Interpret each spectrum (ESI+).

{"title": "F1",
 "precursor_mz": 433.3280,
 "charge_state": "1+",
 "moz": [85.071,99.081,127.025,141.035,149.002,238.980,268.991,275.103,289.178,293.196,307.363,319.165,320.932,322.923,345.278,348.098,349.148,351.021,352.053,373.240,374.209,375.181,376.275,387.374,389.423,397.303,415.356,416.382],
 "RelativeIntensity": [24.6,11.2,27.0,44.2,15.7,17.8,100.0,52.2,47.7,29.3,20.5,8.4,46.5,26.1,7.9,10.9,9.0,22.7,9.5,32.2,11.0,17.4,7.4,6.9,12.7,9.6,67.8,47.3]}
Ion formula probably C27H45O4+. A better scan would help confirm this. Much of the strong signal is not assigned to this ion. It comes off at 89.4 min.

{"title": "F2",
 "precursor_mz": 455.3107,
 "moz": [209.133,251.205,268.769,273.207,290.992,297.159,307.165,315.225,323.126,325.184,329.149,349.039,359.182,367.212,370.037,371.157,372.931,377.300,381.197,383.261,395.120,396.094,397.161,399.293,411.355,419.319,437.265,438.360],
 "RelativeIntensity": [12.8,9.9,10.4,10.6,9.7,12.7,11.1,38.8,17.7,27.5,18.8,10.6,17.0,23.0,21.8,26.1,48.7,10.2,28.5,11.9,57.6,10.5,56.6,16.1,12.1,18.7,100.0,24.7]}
Ion formula probably C27H44NaO4+. A better scan would help confirm this. It comes off at 89.0 min.

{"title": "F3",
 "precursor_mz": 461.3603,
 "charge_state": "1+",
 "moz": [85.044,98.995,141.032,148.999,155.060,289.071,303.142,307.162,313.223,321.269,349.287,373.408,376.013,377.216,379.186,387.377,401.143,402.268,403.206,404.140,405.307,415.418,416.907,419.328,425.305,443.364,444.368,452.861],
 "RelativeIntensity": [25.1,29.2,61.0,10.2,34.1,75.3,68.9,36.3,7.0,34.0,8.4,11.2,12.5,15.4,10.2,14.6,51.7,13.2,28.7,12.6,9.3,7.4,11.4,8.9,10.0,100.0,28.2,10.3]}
Ion formula probably C29H49O4+. A better scan would help confirm this. Much of the strong signal is not assigned to this ion. It comes off at 89.3 min.

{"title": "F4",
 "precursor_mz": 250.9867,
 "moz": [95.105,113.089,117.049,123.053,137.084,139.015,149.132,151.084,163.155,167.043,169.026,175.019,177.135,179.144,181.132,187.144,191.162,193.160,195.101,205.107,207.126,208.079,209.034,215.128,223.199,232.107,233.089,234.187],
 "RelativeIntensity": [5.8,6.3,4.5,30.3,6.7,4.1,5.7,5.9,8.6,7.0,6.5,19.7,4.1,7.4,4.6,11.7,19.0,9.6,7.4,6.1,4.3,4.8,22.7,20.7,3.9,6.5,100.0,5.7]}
Likely inorganic or metal-containing ion. A better scan would help confirm this. It comes off at 88.7 min.

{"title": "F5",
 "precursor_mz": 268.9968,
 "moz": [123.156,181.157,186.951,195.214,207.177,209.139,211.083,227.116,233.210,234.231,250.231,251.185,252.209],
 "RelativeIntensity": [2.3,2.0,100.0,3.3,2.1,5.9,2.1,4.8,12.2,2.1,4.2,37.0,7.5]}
Probably not a sample metabolite as such: salt cluster ion, C6H9O6Na4+. A better scan would help confirm this. It comes off at 89.1 min.

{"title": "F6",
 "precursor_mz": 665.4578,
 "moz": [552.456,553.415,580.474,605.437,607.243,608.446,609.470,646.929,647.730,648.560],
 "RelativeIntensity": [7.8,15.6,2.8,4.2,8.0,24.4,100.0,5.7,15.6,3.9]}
Ion formula probably C42H64O4P+. The selected precursor is its M+2 isotope peak. It comes off at 88.6 min.

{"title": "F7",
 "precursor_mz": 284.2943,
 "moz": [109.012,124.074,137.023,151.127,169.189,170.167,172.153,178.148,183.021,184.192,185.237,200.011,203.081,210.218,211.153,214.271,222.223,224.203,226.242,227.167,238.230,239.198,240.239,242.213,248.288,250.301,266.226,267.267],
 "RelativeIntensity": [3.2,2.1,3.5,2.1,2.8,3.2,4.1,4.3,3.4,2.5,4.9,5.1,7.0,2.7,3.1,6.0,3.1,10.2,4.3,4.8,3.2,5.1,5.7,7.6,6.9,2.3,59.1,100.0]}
Ion formula probably C18H38NO+. A better scan would help confirm this. It comes off at 88.8 min.
Peak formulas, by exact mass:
- 267.267 C18H35O+ (loss of NH3)

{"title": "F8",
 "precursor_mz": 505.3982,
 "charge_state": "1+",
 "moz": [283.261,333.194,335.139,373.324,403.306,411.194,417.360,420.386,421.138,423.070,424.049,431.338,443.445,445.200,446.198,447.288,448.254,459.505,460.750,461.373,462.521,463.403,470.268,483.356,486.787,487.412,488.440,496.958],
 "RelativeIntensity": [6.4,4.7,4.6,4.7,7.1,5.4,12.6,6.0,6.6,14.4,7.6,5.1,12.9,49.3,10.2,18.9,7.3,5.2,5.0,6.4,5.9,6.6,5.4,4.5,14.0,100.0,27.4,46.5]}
Ion formula probably C30H53N2O4+. A better scan would help confirm this. It comes off at 88.4 min.

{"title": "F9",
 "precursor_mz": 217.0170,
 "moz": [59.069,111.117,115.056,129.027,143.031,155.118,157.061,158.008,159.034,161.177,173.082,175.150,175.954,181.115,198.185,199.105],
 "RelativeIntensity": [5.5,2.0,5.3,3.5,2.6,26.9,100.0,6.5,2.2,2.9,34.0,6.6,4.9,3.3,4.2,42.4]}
No annotation. It comes off at 88.3 min.

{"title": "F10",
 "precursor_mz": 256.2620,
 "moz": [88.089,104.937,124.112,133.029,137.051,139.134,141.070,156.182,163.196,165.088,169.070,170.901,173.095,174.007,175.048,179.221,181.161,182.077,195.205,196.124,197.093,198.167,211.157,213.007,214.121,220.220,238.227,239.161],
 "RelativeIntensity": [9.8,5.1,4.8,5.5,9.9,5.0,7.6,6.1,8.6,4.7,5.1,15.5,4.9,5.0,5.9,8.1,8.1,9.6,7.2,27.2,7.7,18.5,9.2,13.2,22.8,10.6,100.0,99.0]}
Ion formula probably C16H34NO+. Much of the strong signal is not assigned to this ion. It comes off at 88.3 min.

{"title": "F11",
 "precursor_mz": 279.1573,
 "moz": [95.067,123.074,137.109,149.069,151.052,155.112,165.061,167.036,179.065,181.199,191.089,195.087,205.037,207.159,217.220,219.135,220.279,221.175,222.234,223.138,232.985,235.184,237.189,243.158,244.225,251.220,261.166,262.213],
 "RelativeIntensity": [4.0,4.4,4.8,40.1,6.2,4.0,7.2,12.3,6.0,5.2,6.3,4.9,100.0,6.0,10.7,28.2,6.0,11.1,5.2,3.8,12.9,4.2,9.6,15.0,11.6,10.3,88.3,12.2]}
Ion formula probably C16H23O4+. Much of the strong signal is not assigned to this ion. It comes off at 89.1 min.

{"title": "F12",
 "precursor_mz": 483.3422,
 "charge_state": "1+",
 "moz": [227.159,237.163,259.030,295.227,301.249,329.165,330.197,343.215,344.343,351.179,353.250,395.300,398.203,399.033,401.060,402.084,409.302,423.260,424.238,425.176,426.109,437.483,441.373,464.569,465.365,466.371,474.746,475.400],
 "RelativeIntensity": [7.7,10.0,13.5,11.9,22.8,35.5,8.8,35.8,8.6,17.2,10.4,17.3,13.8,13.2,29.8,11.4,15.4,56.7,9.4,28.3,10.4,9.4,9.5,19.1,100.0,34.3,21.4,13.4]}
Ion formula probably C29H48NaO4+. This ion alone may not settle the call. It comes off at 88.7 min.

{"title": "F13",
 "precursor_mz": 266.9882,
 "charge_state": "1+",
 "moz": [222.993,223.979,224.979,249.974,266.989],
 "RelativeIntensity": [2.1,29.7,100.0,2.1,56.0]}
Likely inorganic or metal-containing ion. It comes off at 88.2 min.

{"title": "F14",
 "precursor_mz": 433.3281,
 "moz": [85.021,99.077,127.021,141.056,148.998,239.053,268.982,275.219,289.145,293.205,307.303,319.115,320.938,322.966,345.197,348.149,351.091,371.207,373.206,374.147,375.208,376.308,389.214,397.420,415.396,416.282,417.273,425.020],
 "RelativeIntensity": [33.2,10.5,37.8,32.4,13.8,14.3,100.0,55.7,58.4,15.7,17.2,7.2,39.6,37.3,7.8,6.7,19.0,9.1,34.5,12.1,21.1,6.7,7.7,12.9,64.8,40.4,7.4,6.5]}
Ion formula probably C27H45O4+. A better scan would help confirm this. Much of the strong signal is not assigned to this ion. It comes off at 88.2 min.

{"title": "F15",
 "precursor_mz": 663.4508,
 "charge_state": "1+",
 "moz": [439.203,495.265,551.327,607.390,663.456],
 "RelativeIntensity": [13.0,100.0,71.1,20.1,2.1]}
Tentatively Tris(2,4-di-tert-butylphenyl)phosphate, CC(C)(C)c1ccc(OP(=O)(Oc2ccc(C(C)(C)C)cc2C(C)(C)C)Oc2ccc(C(C)(C)C)cc2C(C)(C)C)c(C(C)(C)C)c1 (C42H63O4P, [M+H]+). Likely class: Organic phosphoric acids and derivatives. It comes off at 88.8 min.
Ranked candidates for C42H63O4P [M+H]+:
- Tris(2,4-di-tert-butylphenyl)phosphate, CC(C)(C)c1ccc(OP(=O)(Oc2ccc(C(C)(C)C)cc2C(C)(C)C)Oc2ccc(C(C)(C)C)cc2C(C)(C)C)c(C(C)(C)C)c1 (0.54)
- tris(3,5-ditert-butylphenyl) phosphate, CC(C)(C)c1cc(OP(=O)(Oc2cc(C(C)(C)C)cc(C(C)(C)C)c2)Oc2cc(C(C)(C)C)cc(C(C)(C)C)c2)cc(C(C)(C)C)c1 (0.04)
- none of these (0.42)
Peak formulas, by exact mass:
- 439.203 C26H32O4P+
- 495.265 C30H40O4P+
- 551.327 C34H48O4P+
- 607.390 C38H56O4P+ (loss of C4H8)
- 663.456 C42H64O4P+ (precursor)

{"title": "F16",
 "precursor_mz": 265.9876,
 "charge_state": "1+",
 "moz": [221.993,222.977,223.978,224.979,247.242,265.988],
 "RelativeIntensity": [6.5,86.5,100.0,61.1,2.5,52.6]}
Likely inorganic or metal-containing ion. It comes off at 89.4 min.

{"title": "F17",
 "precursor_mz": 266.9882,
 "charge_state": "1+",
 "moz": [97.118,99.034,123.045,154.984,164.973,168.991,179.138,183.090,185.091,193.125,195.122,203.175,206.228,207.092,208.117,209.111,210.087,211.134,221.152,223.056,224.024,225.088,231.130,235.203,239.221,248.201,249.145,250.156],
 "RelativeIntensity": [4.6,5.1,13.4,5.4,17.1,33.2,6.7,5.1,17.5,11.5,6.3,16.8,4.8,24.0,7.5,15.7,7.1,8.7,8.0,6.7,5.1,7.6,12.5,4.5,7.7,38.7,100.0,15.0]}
Likely inorganic or metal-containing ion. A better scan would help confirm this. It comes off at 89.4 min.

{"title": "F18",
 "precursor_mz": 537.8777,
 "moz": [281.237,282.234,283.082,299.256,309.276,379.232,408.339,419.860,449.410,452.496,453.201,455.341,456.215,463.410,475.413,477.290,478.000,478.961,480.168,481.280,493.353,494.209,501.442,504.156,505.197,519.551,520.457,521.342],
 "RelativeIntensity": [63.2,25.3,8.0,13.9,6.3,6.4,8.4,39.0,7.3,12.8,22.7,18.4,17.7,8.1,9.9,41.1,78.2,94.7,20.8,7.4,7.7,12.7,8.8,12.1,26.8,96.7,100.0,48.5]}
Likely inorganic or metal-containing ion. A better scan would help confirm this. It comes off at 89.3 min.

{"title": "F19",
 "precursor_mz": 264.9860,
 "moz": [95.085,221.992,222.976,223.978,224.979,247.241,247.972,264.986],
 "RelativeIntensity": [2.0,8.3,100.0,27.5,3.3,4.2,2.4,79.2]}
Neutral losses: C2H2O to 222.976. Candidate ion formulas, none certain: C4H11O9P2+, score 0.13. It comes off at 88.3 min.

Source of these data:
Source: Homo sapiens
Acquired on: LTQ Orbitrap Velos
Run details: material: Calu-3 2B4 cells; time: 18 hours; method: lipidomics, positive mode; treatment: MERS-CoV delta16 mutant infection
Data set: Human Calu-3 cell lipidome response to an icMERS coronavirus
